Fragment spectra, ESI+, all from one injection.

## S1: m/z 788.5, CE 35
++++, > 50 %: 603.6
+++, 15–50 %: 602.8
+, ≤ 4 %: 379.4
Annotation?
Best ion formula, uncertain: C42H79NO10P+. Retention time: 93.1 min.

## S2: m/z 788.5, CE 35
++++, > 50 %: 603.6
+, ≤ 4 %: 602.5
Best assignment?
Best ion formula, uncertain: C42H79NO10P+. This scan alone may not settle the call. Retention time: 92.8 min.

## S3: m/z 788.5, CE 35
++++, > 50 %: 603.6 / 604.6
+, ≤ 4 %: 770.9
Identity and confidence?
Best ion formula, uncertain: C42H79NO10P+. This scan alone may not settle the call. Retention time: 93.0 min.

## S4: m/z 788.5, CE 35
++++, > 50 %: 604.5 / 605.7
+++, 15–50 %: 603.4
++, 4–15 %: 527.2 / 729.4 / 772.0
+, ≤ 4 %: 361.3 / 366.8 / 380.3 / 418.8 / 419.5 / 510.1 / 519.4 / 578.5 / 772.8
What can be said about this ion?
Best ion formula, uncertain: C42H79NO10P+. Retention time: 93.4 min.

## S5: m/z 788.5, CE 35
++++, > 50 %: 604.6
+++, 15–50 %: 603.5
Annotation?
Best ion formula, uncertain: C42H79NO10P+. Retention time: 92.6 min.

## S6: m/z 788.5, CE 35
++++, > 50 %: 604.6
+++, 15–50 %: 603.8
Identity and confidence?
Best ion formula, uncertain: C42H79NO10P+. This scan alone may not settle the call. Retention time: 92.7 min.

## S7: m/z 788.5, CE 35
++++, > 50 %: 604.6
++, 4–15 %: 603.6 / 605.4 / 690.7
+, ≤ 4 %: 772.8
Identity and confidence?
Best ion formula, uncertain: C42H79NO10P+. This scan alone may not settle the call. Retention time: 93.0 min.

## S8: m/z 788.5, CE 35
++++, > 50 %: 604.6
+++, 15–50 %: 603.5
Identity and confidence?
Best ion formula, uncertain: C42H79NO10P+. This scan alone may not settle the call. Retention time: 92.6 min.

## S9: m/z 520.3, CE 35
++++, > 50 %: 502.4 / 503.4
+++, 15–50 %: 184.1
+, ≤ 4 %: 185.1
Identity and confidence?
Best ion formula, uncertain: C26H51NO7P+. Retention time: 92.7 min.

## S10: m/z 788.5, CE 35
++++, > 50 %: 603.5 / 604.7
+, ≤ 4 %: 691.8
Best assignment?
Best ion formula, uncertain: C42H79NO10P+. This scan alone may not settle the call. Retention time: 93.1 min.

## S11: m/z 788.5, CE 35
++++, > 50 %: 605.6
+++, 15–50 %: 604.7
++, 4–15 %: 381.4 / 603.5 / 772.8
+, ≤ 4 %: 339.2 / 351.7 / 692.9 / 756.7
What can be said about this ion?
Best ion formula, uncertain: C42H79NO10P+. Retention time: 93.0 min.

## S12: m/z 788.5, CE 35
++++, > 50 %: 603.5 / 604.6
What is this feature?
Best ion formula, uncertain: C42H79NO10P+. Retention time: 93.4 min.

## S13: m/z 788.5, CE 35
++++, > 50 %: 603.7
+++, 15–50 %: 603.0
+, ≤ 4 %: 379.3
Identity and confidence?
Best ion formula, uncertain: C42H79NO10P+. This scan alone may not settle the call. Retention time: 93.2 min.

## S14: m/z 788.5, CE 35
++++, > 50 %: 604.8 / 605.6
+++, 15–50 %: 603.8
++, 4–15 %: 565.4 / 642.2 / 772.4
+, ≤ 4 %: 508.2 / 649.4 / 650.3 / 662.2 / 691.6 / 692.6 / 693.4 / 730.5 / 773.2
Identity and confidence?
Best ion formula, uncertain: C42H79NO10P+. This scan alone may not settle the call. Retention time: 92.9 min.

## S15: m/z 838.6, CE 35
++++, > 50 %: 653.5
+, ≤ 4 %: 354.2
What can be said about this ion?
Best ion formula, uncertain: C46H81NO10P+. This scan alone may not settle the call. Retention time: 93.4 min.

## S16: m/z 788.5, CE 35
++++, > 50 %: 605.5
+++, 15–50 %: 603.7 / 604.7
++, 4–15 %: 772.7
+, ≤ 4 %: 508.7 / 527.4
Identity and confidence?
Best ion formula, uncertain: C42H79NO10P+. This scan alone may not settle the call. Retention time: 93.0 min.

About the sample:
Listed for the study as a whole: food metagenome, blank sample
Mass spectrometer: LTQ-FT (Thermo Fisher Scientific)
Sample metadata: organism: food metagenome; food: Bread
Data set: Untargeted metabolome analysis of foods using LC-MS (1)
